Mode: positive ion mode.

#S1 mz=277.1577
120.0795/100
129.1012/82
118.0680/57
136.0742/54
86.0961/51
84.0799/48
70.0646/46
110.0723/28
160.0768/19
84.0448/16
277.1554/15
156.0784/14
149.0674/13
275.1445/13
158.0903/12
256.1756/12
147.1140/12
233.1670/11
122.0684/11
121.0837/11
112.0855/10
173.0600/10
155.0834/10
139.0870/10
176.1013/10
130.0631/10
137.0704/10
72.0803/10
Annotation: Ranked ion formulas (unconfirmed): C12H25N2O3S+, score 0.53. If right, neutral C12H24N2O3S, [M+H]+. Under C12H25N2O3S+: peaks explained: 233.1670 C11H25N2OS+, 160.0768 C7H14NOS+, 137.0704 C7H9N2O+, 136.0742 C8H10NO+, 130.0631 C9H8N+, 129.1012 C6H13N2O+, 118.0680 C5H12NS+, 86.0961 C5H12N+, 84.0799 C5H10N+, 84.0448 C4H6NO+, 72.0803 C4H10N+, 70.0646 C4H8N+. Precursor loses CO2 to 233.1670. Elutes at 2.3 min.

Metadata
Source: Homo sapiens
Instrument: maXis
Preparation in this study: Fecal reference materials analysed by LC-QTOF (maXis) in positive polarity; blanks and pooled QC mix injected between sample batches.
This injection: method: positive polarity, maXis Q-TOF; material: homogenized human fecal material
Title: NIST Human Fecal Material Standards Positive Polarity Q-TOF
